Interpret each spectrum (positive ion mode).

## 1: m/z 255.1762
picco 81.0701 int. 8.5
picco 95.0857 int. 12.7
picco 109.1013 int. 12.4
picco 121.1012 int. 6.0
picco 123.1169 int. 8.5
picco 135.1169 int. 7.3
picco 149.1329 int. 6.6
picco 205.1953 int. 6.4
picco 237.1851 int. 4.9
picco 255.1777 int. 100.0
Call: Ion formula probably C15H27OS+. RT 4.9 min.
Annotated peaks: m/z 81.0701 C6H9+; m/z 95.0857 C7H11+; m/z 109.1013 C8H13+; m/z 121.1012 C9H13+; m/z 123.1169 C9H15+; m/z 135.1169 C10H15+; m/z 149.1329 C11H17+; m/z 205.1953 C15H25+ (H2OS lost); m/z 255.1777 precursor

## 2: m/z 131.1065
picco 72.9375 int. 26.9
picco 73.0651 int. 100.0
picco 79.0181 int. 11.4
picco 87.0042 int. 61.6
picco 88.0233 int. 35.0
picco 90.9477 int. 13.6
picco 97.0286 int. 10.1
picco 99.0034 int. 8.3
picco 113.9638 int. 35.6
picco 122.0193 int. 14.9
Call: Likely formula C7H14O2 ([M+H]+, ion C7H15O2+). Some main peaks are unassigned, so the spectrum may be mixed. RT 1.6 min.

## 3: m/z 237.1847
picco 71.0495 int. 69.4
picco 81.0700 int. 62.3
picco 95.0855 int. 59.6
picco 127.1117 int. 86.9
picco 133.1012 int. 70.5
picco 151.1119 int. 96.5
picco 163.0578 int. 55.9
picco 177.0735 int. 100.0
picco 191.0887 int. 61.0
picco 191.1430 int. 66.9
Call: Composition C15H25O2+; not identified further. RT 4.3 min.
Annotated peaks: m/z 71.0495 C4H7O+; m/z 81.0700 C6H9+; m/z 95.0855 C7H11+; m/z 127.1117 C8H15O+; m/z 133.1012 C10H13+; m/z 151.1119 C10H15O+ (C5H10O lost); m/z 191.1430 C13H19O+ (C2H6O lost)

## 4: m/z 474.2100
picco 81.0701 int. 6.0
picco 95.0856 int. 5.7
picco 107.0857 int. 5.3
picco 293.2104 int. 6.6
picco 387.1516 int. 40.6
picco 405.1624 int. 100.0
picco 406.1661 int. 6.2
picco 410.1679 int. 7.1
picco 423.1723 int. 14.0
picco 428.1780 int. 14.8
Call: Low-mass fragments fit 107.0857 C8H11+, 95.0856 C7H11+, 81.0701 C6H9+. Ranked ion formulas (unconfirmed): C18H37NO11P+ (89% of fragment height). RT 5.1 min.

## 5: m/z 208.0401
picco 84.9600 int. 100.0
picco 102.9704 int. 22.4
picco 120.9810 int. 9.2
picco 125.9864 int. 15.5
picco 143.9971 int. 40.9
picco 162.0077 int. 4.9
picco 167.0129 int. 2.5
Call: Likely calcium adduct ion: CaC7H10N3O2+. RT 4.2 min.

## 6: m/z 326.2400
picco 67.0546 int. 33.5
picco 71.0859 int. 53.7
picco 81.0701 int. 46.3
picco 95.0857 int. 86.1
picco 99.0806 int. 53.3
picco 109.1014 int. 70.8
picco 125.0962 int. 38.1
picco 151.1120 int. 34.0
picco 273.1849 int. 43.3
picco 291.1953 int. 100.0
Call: Low-mass fragments fit 109.1014 C8H13+, 95.0857 C7H11+, 81.0701 C6H9+, 71.0859 C5H11+, 67.0546 C5H7+. RT 5.0 min.

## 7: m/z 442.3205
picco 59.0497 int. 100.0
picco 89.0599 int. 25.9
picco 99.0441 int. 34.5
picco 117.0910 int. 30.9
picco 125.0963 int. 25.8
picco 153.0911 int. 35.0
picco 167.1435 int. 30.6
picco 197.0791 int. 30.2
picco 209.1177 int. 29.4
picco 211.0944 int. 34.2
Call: Low-mass fragments fit 167.1435 C11H19O+, 89.0599 C4H9O2+, 59.0497 C3H7O+. Possible markers: 89.0599 (polyethylene glycol unit). RT 3.7 min.

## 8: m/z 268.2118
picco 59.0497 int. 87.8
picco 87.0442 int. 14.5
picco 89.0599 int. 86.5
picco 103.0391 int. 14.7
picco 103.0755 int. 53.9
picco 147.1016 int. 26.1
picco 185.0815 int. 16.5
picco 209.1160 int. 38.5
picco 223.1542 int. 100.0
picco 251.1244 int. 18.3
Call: Likely formula C12H26O5 ([M+NH4]+, ion C12H30NO5+). RT 1.7 min.
Annotated peaks: m/z 59.0497 C3H7O+; m/z 87.0442 C4H7O2+; m/z 89.0599 C4H9O2+; m/z 103.0391 C4H7O3+; m/z 103.0755 C5H11O2+; m/z 147.1016 C7H15O3+; m/z 223.1542 C10H23O5+ (C2H7N lost)

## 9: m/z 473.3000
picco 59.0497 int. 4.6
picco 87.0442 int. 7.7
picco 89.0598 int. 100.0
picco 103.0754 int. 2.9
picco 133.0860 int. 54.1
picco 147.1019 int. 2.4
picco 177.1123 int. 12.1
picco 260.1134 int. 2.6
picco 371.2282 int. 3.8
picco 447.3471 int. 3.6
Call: Ion formula probably C22H41N4O7+. A better scan would help confirm this. RT 2.4 min.
Annotated peaks: m/z 59.0497 C3H7O+; m/z 87.0442 C4H7O2+; m/z 89.0598 C4H9O2+; m/z 133.0860 C6H13O3+; m/z 177.1123 C8H17O4+

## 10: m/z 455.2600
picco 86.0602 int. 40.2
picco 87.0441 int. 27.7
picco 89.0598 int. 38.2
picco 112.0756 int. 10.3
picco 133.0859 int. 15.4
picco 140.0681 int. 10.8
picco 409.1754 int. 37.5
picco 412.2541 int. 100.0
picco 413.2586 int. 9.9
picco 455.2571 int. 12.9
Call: Neutral losses: HNCO to 412.2541. Low-mass fragments fit 89.0598 C4H9O2+, 87.0441 C4H7O2+, 86.0602 C4H8NO+. Possible markers: 89.0598 (polyethylene glycol unit). RT 2.0 min.

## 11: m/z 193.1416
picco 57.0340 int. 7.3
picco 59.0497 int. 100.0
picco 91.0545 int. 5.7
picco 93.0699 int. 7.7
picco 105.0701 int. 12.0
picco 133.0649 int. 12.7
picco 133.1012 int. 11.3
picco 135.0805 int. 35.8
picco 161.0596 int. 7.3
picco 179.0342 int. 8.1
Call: Unassigned. RT 1.8 min.

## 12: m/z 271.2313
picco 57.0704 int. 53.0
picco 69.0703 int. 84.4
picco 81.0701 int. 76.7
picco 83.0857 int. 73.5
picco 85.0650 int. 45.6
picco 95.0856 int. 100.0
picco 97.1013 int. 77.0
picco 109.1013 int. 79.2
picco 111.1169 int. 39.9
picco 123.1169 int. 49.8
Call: Low-mass fragments fit 69.0703 C5H9+, 57.0704 C4H9+. RT 5.2 min.

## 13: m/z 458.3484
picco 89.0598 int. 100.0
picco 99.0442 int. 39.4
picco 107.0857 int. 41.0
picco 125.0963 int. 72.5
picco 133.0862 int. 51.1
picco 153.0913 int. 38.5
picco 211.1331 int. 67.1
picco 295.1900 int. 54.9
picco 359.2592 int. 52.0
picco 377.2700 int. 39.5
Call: Ranked ion formulas (unconfirmed): C25H48NO6+ (94% of fragment height). If C25H48NO6+: fragments: 377.2700 C23H37O4+, 359.2592 C23H35O3+, 211.1331 C12H19O3+, 153.0913 C9H13O2+, 125.0963 C8H13O+, 107.0857 C8H11+, 99.0442 C5H7O2+. RT 3.6 min.

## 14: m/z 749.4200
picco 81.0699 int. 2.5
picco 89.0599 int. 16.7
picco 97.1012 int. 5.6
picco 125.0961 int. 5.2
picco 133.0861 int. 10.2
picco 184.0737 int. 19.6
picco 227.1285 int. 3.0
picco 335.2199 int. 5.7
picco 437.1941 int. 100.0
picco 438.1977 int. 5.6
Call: Low-mass fragments fit 97.1012 C7H13+, 89.0599 C4H9O2+. Possible markers: 89.0599 (polyethylene glycol unit). RT 4.9 min.

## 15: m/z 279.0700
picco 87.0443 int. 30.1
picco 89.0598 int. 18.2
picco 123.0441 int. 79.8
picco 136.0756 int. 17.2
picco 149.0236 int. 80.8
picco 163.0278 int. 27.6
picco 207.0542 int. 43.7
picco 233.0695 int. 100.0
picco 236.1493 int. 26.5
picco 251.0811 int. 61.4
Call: Low-mass fragments fit 89.0598 C4H9O2+, 87.0443 C4H7O2+. Possible markers: 89.0598 (polyethylene glycol unit). RT 0.6 min.

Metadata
Source: Homo sapiens
Acquired on: Q Exactive
Material: nasal cavity
Clinical group: healthy
Extract: ethanol-water (9:1)
Method: C18 positive ESI, Q Exactive
Data set: Amerindians UrbanizationGradient
